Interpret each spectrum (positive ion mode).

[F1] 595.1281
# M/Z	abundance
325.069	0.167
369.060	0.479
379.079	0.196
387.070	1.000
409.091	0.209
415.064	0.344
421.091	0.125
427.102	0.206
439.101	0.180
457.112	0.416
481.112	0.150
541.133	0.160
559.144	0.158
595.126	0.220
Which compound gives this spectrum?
Tentative composition C26H27O16+. Elutes at 3.5 min.
Peak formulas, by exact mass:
  595.126: precursor
  481.112: C25H21O10+ (CH6O6 lost)
  457.112: C23H21O10+ (C3H6O6 lost)
  439.101: C23H19O9+ (C3H8O7 lost)
  427.102: C22H19O9+ (C4H8O7 lost)
  421.091: C23H17O8+ (C3H10O8 lost)
  409.091: C22H17O8+ (C4H10O8 lost)
  387.070: C19H15O9+
  369.060: C19H13O8+
  325.069: C18H13O6+

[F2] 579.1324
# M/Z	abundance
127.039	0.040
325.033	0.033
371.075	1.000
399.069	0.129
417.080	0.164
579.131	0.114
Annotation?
Losses from the precursor: C6H10O5 to 417.080, C6H12O6 to 399.069. Formula candidates: C24H28NaO15+ (82% of fragment height). Top candidate: [M+Na]+ of C24H28O15. Assuming C24H28NaO15+: fragment formulas: 417.080 C18H18NaO10+, 399.069 C18H16NaO9+, 127.039 C6H7O3+. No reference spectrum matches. Elutes at 3.6 min.

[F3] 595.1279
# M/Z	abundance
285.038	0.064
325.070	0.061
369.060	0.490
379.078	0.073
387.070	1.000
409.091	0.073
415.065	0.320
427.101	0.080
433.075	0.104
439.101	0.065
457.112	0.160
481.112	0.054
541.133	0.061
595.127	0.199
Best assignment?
Tentative composition C26H27O16+. Elutes at 3.5 min.
Peak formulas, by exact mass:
  595.127: precursor
  481.112: C25H21O10+ (CH6O6 lost)
  457.112: C23H21O10+ (C3H6O6 lost)
  439.101: C23H19O9+ (C3H8O7 lost)
  433.075: C20H17O11+ (C6H10O5 lost)
  427.101: C22H19O9+ (C4H8O7 lost)
  415.065: C20H15O10+ (C6H12O6 lost)
  409.091: C22H17O8+ (C4H10O8 lost)
  387.070: C19H15O9+
  369.060: C19H13O8+
  325.070: C18H13O6+
  285.038: C15H9O6+

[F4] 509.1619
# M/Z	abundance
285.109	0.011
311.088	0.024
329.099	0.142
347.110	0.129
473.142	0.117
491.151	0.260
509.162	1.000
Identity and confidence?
Tentative composition C22H30NaO12+. Elutes at 3.5 min.
Peak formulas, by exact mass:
  509.162: precursor
  491.151: C22H28NaO11+ (H2O lost)
  347.110: C16H20NaO7+ (C6H10O5 lost)
  329.099: C16H18NaO6+ (C6H12O6 lost)
  311.088: C16H16NaO5+ (C6H14O7 lost)
  285.109: C15H18NaO4+

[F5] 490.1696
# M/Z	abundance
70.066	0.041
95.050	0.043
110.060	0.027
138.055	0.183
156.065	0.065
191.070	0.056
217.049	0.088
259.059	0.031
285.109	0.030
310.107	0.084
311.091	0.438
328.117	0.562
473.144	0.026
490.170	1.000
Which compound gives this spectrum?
C24H28NO10+; most likely C24H27NO10 as [M+H]+. No structure assigned. Elutes at 3.6 min.
Peak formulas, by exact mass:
  490.170: precursor
  473.144: C24H25O10+ (NH3 lost)
  328.117: C18H18NO5+ (C6H10O5 lost)
  311.091: C18H15O5+ (C6H13NO5 lost)
  310.107: C18H16NO4+ (C6H12O6 lost)
  259.059: C14H11O5+
  217.049: C12H9O4+
  191.070: C11H11O3+
  156.065: C7H10NO3+
  138.055: C7H8NO2+
  110.060: C6H8NO+
  95.050: C6H7O+
  70.066: C4H8N+

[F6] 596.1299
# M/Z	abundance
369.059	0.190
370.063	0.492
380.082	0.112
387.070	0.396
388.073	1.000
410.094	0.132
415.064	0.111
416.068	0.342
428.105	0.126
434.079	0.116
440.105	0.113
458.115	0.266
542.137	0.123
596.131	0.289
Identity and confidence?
Losses from the precursor: C6H10O5 to 434.079, C6H12O6 to 416.068. Formula candidates: C22H30NO16S+ (89% of fragment height). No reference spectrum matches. Elutes at 3.4 min.

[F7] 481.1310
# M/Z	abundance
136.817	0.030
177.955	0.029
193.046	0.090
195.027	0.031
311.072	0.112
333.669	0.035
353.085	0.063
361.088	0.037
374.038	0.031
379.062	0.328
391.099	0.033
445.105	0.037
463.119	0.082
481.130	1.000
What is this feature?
C20H26NaO12+; most likely C20H26O12 as [M+Na]+. No structure assigned. Elutes at 3.4 min.
Peak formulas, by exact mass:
  481.130: precursor
  391.099: C17H20NaO9+ (C3H6O3 lost)
  379.062: C15H16NaO10+ (C5H10O2 lost)
  361.088: C16H18NaO8+ (C4H8O4 lost)
  353.085: C14H18NaO9+ (C6H8O3 lost)
  195.027: C7H8NaO5+

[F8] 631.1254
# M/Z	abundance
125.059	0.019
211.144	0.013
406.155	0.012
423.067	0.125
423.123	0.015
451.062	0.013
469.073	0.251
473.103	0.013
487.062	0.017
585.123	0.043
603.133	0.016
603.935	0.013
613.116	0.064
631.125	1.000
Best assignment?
Tentative composition C27H28NaO16+. Elutes at 3.6 min.
Peak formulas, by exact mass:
  631.125: precursor
  613.116: C27H26NaO15+ (H2O lost)
  603.133: C26H28NaO15+ (CO lost)
  585.123: C26H26NaO14+ (CH2O2 lost)
  469.073: C21H18NaO11+ (C6H10O5 lost)
  423.067: C20H16NaO9+
  125.059: C7H9O2+

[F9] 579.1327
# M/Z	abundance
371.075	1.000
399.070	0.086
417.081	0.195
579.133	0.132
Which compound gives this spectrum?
Losses from the precursor: C6H10O5 to 417.081. Formula candidates: C26H27O15+ (100% of fragment height). Top candidate: [M+H]+ of C26H26O15. Assuming C26H27O15+: assigned ions: 417.081 C20H17O10+, 399.070 C20H15O9+, 371.075 C19H15O8+. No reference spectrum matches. Elutes at 3.5 min.

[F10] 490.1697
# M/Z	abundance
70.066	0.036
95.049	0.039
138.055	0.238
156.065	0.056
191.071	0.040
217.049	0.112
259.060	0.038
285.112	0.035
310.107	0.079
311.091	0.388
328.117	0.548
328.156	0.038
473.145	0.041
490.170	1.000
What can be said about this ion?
C24H28NO10+; most likely C24H27NO10 as [M+H]+. No structure assigned. Elutes at 3.5 min.
Peak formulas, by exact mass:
  490.170: precursor
  473.145: C24H25O10+ (NH3 lost)
  328.156: C19H22NO4+ (C5H6O6 lost)
  328.117: C18H18NO5+ (C6H10O5 lost)
  311.091: C18H15O5+ (C6H13NO5 lost)
  310.107: C18H16NO4+ (C6H12O6 lost)
  285.112: C17H17O4+
  259.060: C14H11O5+
  217.049: C12H9O4+
  191.071: C11H11O3+
  156.065: C7H10NO3+
  138.055: C7H8NO2+
  95.049: C6H7O+
  70.066: C4H8N+

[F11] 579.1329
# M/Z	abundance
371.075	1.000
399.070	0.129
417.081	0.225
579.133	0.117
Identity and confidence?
Losses from the precursor: C6H10O5 to 417.081, C6H12O6 to 399.070. Formula candidates: C26H27O15+ (95% of fragment height); C24H28NaO15+ (95% of fragment height). Top candidate: [M+H]+ of C26H26O15. Assuming C26H27O15+: peaks explained: 417.081 C20H17O10+, 399.070 C20H15O9+, 371.075 C19H15O8+. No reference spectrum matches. Elutes at 3.5 min.

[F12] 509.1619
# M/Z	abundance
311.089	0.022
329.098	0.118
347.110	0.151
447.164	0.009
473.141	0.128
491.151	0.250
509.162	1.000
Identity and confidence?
Tentative composition C22H30NaO12+. Elutes at 3.4 min.
Peak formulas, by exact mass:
  509.162: precursor
  491.151: C22H28NaO11+ (H2O lost)
  347.110: C16H20NaO7+ (C6H10O5 lost)
  329.098: C16H18NaO6+ (C6H12O6 lost)
  311.089: C16H16NaO5+ (C6H14O7 lost)

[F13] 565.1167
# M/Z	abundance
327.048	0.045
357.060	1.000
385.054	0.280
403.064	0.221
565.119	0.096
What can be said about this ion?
Tentative composition C25H25O15+. Elutes at 3.4 min.
Peak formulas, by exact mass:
  565.119: precursor
  403.064: C19H15O10+ (C6H10O5 lost)
  385.054: C19H13O9+ (C6H12O6 lost)
  357.060: C18H13O8+

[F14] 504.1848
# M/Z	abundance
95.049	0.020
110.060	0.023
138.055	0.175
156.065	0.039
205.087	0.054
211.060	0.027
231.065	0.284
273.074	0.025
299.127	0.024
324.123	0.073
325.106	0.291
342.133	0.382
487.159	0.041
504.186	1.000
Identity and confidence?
Losses from the precursor: NH3 to 487.159, C6H10O5 to 342.133, C6H12O6 to 324.123. Low-mass fragments fit 95.049 C6H7O+. Formula candidates: C17H34N3O12S+ (98% of fragment height); C23H31NNaO10+ (97% of fragment height). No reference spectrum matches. Elutes at 3.5 min.

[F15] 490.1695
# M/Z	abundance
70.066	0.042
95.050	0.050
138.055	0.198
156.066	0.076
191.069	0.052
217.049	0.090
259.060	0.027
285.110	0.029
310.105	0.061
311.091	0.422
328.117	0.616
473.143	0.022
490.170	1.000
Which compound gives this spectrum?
C24H28NO10+; most likely C24H27NO10 as [M+H]+. No structure assigned. Elutes at 3.6 min.
Peak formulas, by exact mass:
  490.170: precursor
  328.117: C18H18NO5+ (C6H10O5 lost)
  311.091: C18H15O5+ (C6H13NO5 lost)
  259.060: C14H11O5+
  217.049: C12H9O4+
  156.066: C7H10NO3+
  138.055: C7H8NO2+
  95.050: C6H7O+
  70.066: C4H8N+

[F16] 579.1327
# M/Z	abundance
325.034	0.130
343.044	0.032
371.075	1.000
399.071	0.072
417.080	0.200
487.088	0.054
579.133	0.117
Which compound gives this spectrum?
Losses from the precursor: C6H10O5 to 417.080. Formula candidates: C24H28NaO15+ (97% of fragment height); C26H27O15+ (91% of fragment height). Top candidate: [M+Na]+ of C24H28O15. Assuming C24H28NaO15+: assigned ions: 487.088 C23H19O12+, 399.071 C18H16NaO9+, 325.034 C15H10NaO7+. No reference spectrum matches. Elutes at 3.6 min.

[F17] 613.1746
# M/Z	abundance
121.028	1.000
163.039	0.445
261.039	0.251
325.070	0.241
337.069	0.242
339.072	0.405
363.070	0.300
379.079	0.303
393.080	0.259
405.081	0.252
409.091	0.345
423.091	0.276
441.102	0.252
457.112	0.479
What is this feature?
Tentatively O=C(CC(=O)c1c(O)c(C2OC(CO)C(O)C(O)C2O)c(O)c(C2OC(CO)C(O)C(O)C2O)c1O)c1ccc(O)cc1 or a related isomer (C27H32O16, [M+H]+). Elutes at 3.5 min.
Peak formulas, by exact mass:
  441.102: C19H21O12+ (C8H12O4 lost)
  423.091: C19H19O11+ (C8H14O5 lost)
  405.081: C19H17O10+
  393.080: C18H17O10+
  363.070: C17H15O9+
  339.072: C15H15O9+
  325.070: C18H13O6+
  261.039: C13H9O6+
  163.039: C9H7O3+
  121.028: C7H5O2+
Ranked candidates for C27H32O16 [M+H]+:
  O=C(CC(=O)c1c(O)c(C2OC(CO)C(O)C(O)C2O)c(O)c(C2OC(CO)C(O)C(O)C2O)c1O)c1ccc(O)cc1 41%
  O=C1CC(O)(c2ccc(O)cc2)Oc2c1c(O)c(C1OC(CO)C(O)C(O)C1O)c(O)c2C1OC(CO)C(O)C(O)C1O 14%
  other 45%

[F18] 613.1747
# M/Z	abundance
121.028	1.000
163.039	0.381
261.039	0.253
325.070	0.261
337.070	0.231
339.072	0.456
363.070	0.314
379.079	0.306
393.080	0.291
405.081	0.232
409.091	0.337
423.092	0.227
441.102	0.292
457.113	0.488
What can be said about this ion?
Tentatively O=C(CC(=O)c1c(O)c(C2OC(CO)C(O)C(O)C2O)c(O)c(C2OC(CO)C(O)C(O)C2O)c1O)c1ccc(O)cc1 or a related isomer (C27H32O16, [M+H]+). Elutes at 3.5 min.
Peak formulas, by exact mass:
  441.102: C19H21O12+ (C8H12O4 lost)
  423.092: C19H19O11+ (C8H14O5 lost)
  405.081: C19H17O10+
  393.080: C18H17O10+
  363.070: C17H15O9+
  339.072: C15H15O9+
  337.070: C19H13O6+
  325.070: C18H13O6+
  261.039: C13H9O6+
  163.039: C9H7O3+
  121.028: C7H5O2+
Ranked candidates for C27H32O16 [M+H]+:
  O=C(CC(=O)c1c(O)c(C2OC(CO)C(O)C(O)C2O)c(O)c(C2OC(CO)C(O)C(O)C2O)c1O)c1ccc(O)cc1 41%
  O=C1CC(O)(c2ccc(O)cc2)Oc2c1c(O)c(C1OC(CO)C(O)C(O)C1O)c(O)c2C1OC(CO)C(O)C(O)C1O 14%
  other 45%

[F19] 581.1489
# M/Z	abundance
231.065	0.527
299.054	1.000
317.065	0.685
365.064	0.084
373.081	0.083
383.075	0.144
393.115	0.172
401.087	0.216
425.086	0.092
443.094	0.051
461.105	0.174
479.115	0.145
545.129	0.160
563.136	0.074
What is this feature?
Tentative composition C26H29O15+. Elutes at 3.4 min.
Peak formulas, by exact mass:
  545.129: C26H25O13+ (2 H2O lost)
  401.087: C20H17O9+ (C6H12O6 lost)
  383.075: C20H15O8+ (C6H14O7 lost)
  317.065: C16H13O7+
  299.054: C16H11O6+
  231.065: C13H11O4+

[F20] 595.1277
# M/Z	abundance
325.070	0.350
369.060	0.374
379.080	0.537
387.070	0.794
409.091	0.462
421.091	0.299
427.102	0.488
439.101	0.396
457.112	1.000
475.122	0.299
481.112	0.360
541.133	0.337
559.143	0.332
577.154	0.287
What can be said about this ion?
Tentative composition C26H27O16+. Elutes at 3.5 min.
Peak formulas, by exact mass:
  481.112: C25H21O10+ (CH6O6 lost)
  475.122: C23H23O11+ (C3H4O5 lost)
  457.112: C23H21O10+ (C3H6O6 lost)
  439.101: C23H19O9+ (C3H8O7 lost)
  427.102: C22H19O9+ (C4H8O7 lost)
  421.091: C23H17O8+ (C3H10O8 lost)
  409.091: C22H17O8+ (C4H10O8 lost)
  387.070: C19H15O9+
  379.080: C21H15O7+
  369.060: C19H13O8+
  325.070: C18H13O6+

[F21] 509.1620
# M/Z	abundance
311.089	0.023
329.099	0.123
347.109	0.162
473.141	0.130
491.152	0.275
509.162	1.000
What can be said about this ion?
Tentative composition C22H30NaO12+. Elutes at 3.5 min.
Peak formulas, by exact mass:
  509.162: precursor
  491.152: C22H28NaO11+ (H2O lost)
  347.109: C16H20NaO7+ (C6H10O5 lost)
  329.099: C16H18NaO6+ (C6H12O6 lost)
  311.089: C16H16NaO5+ (C6H14O7 lost)

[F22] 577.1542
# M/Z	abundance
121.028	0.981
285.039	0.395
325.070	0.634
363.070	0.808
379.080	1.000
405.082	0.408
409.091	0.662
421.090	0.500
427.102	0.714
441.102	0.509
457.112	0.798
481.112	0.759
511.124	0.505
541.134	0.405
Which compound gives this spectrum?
Composition C27H29O14+; not identified further. Elutes at 3.5 min.
Peak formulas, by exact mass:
  541.134: C27H25O12+ (2 H2O lost)
  511.124: C26H23O11+ (CH6O3 lost)
  481.112: C25H21O10+ (C2H8O4 lost)
  457.112: C23H21O10+ (C4H8O4 lost)
  441.102: C19H21O12+ (C8H8O2 lost)
  427.102: C22H19O9+ (C5H10O5 lost)
  409.091: C22H17O8+ (C5H12O6 lost)
  405.082: C19H17O10+ (C8H12O4 lost)
  379.080: C21H15O7+ (C6H14O7 lost)
  363.070: C17H15O9+
  325.070: C18H13O6+
  285.039: C15H9O6+
  121.028: C7H5O2+
Ranked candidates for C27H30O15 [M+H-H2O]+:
  Vicenin 2, O=c1cc(-c2ccc(O)cc2)oc2c(C3OC(CO)C(O)C(O)C3O)c(O)c(C3OC(CO)C(O)C(O)C3O)c(O)c12 20%
  O=c1c(-c2ccc(O)cc2)coc2c(C3OC(CO)C(O)C(O)C3O)c(O)c(C3OC(CO)C(O)C(O)C3O)c(O)c12 6%
  other 74%

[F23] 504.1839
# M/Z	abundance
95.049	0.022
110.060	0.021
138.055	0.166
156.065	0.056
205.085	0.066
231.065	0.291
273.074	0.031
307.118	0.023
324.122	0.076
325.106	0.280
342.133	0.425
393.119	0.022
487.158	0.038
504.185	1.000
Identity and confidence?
Tentative composition C23H31NNaO10+. Another ion of the same compound would help confirm this. Elutes at 3.5 min.
Peak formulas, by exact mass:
  504.185: precursor
  487.158: C23H28NaO10+ (NH3 lost)
  393.119: C19H21O9+ (C4H10NNaO lost)
  325.106: C17H18NaO5+ (C6H13NO5 lost)
  324.122: C17H19NNaO4+ (C6H12O6 lost)
  307.118: C16H19O6+ (C7H12NNaO4 lost)
  273.074: C13H14NaO5+
  231.065: C13H11O4+
  205.085: C12H13O3+
  156.065: C7H10NO3+
  138.055: C7H8NO2+
  110.060: C6H8NO+
  95.049: C6H7O+

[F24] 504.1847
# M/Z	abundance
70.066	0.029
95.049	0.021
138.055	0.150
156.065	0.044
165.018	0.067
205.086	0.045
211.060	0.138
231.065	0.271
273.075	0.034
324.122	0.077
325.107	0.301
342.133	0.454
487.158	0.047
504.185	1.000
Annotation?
Losses from the precursor: NH3 to 487.158, C6H10O5 to 342.133, C6H12O6 to 324.122. Low-mass fragments fit 70.066 C4H8N+. Formula candidates: C25H30NO10+ (96% of fragment height); C17H34N3O12S+ (98% of fragment height); C20H30N3O12+ (100% of fragment height). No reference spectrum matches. Elutes at 3.5 min.

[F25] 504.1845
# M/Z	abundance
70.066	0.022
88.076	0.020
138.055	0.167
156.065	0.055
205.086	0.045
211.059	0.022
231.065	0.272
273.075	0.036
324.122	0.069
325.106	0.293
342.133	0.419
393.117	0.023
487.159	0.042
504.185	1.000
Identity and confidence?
Losses from the precursor: NH3 to 487.159, C6H10O5 to 342.133, C6H12O6 to 324.122. Low-mass fragments fit 70.066 C4H8N+. Formula candidates: C25H30NO10+ (97% of fragment height); C17H34N3O12S+ (97% of fragment height); C29H30NO5S+ (97% of fragment height). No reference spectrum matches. Elutes at 3.6 min.

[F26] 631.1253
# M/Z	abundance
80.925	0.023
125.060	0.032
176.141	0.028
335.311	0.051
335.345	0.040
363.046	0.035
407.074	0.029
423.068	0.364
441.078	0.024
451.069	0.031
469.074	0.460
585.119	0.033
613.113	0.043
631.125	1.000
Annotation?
Tentative composition C27H28NaO16+. Elutes at 3.5 min.
Peak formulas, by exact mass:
  631.125: precursor
  469.074: C21H18NaO11+ (C6H10O5 lost)
  451.069: C14H20NaO15+ (C13H8O lost)
  441.078: C20H18NaO10+ (C7H10O6 lost)
  423.068: C20H16NaO9+
  407.074: C20H16NaO8+
  125.060: C7H9O2+

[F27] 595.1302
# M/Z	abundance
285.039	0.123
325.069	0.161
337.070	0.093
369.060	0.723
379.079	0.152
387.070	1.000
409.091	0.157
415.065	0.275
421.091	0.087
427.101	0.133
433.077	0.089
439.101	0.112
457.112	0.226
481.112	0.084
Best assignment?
Tentative composition C26H27O16+. Elutes at 3.5 min.
Peak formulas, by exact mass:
  481.112: C25H21O10+ (CH6O6 lost)
  457.112: C23H21O10+ (C3H6O6 lost)
  439.101: C23H19O9+ (C3H8O7 lost)
  433.077: C20H17O11+ (C6H10O5 lost)
  427.101: C22H19O9+ (C4H8O7 lost)
  421.091: C23H17O8+ (C3H10O8 lost)
  415.065: C20H15O10+ (C6H12O6 lost)
  409.091: C22H17O8+ (C4H10O8 lost)
  387.070: C19H15O9+
  369.060: C19H13O8+
  337.070: C19H13O6+
  285.039: C15H9O6+

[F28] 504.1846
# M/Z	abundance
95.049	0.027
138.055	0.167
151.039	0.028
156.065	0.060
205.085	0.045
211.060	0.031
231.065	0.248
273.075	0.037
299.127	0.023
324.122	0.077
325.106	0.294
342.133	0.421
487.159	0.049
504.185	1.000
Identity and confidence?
Losses from the precursor: NH3 to 487.159, C6H10O5 to 342.133, C6H12O6 to 324.122. Formula candidates: C17H34N3O12S+ (100% of fragment height); C29H30NO5S+ (95% of fragment height); C23H31NNaO10+ (97% of fragment height). Assuming C17H34N3O12S+: peaks explained: 487.159 C17H31N2O12S+, 342.133 C11H24N3O7S+, 325.106 C11H21N2O7S+, 324.122 C11H22N3O6S+, 299.127 C10H23N2O6S+, 211.060 C10H11O5+, 156.065 C7H10NO3+, 151.039 C8H7O3+, 138.055 C7H8NO2+, 95.049 C6H7O+. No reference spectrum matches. Elutes at 3.6 min.

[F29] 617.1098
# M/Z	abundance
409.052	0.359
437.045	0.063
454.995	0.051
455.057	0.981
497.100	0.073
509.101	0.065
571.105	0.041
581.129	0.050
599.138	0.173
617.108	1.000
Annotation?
Losses from the precursor: C6H10O5 to 455.057. Formula candidates: C23H25N2O18+ (69% of fragment height). Top candidate: [M+H]+ of C23H24N2O18. Assuming C23H25N2O18+: assigned ions: 571.105 C22H23N2O16+, 455.057 C17H15N2O13+, 454.995 C13H11O18+, 437.045 C17H13N2O12+, 409.052 C16H13N2O11+. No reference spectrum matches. Elutes at 3.5 min.

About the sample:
Organism: Senna alexandrina
Instrument: Orbitrap Fusion
Setting: botanical garden, adult live plants
Material: flower
Title: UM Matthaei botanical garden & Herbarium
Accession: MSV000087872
